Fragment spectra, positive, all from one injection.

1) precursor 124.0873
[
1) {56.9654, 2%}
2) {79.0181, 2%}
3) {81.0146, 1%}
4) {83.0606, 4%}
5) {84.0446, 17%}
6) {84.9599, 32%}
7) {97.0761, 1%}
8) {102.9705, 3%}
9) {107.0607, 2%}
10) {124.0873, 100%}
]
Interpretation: Ion formula probably C6H10N3+. This spectrum alone may not be enough to confirm it. Retention time: 4.2 min.

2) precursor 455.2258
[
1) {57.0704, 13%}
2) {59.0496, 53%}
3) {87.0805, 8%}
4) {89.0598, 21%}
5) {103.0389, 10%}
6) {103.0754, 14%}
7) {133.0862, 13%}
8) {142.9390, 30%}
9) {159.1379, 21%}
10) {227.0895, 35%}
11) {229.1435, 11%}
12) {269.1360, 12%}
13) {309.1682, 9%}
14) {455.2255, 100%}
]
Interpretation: Neutral losses: C6H10O4 to 309.1682. C21H36NaO9+; most likely C21H36O9 as [M+Na]+. No structure assigned. This scan alone may not settle the call. Estimated probability 0.71. Retention time: 4.2 min.

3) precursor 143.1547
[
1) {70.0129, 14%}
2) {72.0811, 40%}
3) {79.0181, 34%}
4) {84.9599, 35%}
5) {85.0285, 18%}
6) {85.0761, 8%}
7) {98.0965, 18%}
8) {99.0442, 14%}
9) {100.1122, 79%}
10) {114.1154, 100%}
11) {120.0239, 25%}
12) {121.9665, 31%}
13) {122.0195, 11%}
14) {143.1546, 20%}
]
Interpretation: Neutral losses: C2H7N to 98.0965. C8H19N2+; most likely C8H18N2 as [M+H]+. No structure assigned. Estimated probability 0.84. Retention time: 4.2 min.

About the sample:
Organism or sample type: Homo sapiens
MS platform: Q Exactive
Study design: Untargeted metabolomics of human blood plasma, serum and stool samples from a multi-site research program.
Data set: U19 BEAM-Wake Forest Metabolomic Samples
